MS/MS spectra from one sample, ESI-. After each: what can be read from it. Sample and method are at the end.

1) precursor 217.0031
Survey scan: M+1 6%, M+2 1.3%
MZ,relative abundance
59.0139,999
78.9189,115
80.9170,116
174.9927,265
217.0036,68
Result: Tentative composition C4H9O8S-. Another ion of the same compound would help confirm this. tR 6.1 min. CE 77.
Fragment ions: 59.0139 C2H3O2- (loss of C2H6O6S); 174.9927 C2H7O7S- (loss of C2H2O); 217.0036 C4H9O8S- precursor

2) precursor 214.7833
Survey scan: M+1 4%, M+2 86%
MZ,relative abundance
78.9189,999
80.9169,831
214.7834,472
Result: Reads as inorganic or metal-containing ion. tR 6.1 min. CE 77.

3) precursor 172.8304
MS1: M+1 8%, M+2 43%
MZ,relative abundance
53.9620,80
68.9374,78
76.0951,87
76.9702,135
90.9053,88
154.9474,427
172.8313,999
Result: Reads as inorganic or metal-containing ion. tR 6.1 min. CE 77.

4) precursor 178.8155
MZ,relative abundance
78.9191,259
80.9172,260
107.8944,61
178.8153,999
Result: Reads as inorganic or metal-containing ion. This scan alone may not settle the call. tR 6.1 min. CE 77.

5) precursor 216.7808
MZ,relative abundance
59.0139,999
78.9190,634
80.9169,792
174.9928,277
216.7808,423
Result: Reads as inorganic or metal-containing ion. The spectrum may be mixed. tR 6.1 min. CE 77.

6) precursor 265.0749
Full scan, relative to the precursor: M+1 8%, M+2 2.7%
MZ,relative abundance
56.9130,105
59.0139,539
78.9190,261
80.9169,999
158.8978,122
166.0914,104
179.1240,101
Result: Tentative composition C10H17O6S-. This scan alone may not settle the call. Some main peaks are unassigned, so the spectrum may be mixed. tR 6.1 min. CE 77.

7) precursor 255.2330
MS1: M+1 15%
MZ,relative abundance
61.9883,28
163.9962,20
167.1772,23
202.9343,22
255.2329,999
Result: The ion is C16H31O2-. tR 6.1 min. CE 77.

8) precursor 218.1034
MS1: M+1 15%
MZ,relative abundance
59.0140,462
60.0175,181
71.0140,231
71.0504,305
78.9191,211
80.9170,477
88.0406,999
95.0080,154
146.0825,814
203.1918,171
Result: [M-H]- of C9H17NO5, probably pantothenic acid, CC(C)(CO)C(O)C(=O)NCCC(=O)O. tR 6.1 min. CE 77.
Possible structures for C9H17NO5 [M-H]- (probability): 0.75 pantothenic acid, CC(C)(CO)C(O)C(=O)NCCC(=O)O; 0.06 CC(C)(CO)C(O)C(=O)OCCC(N)=O; 0.19 not listed
Fragment ions: 59.0140 C2H3O2- acetate or sugar cross-ring ion; 71.0140 C3H3O2- (loss of C6H13NO3); 71.0504 C4H7O- (*C(C)(C)CO); 88.0406 C3H6NO2- (loss of C6H10O3); 146.0825 C6H12NO3- (*NC(=O)C(O)C(C)(C)CO)

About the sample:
Species: Escherichia coli
Instrument: Thermo Orbitrap Exploris 240
Material: bacterial cell pellet
Dose: 4x MIC
Time: 2 h
Strain: clinical isolate
Project: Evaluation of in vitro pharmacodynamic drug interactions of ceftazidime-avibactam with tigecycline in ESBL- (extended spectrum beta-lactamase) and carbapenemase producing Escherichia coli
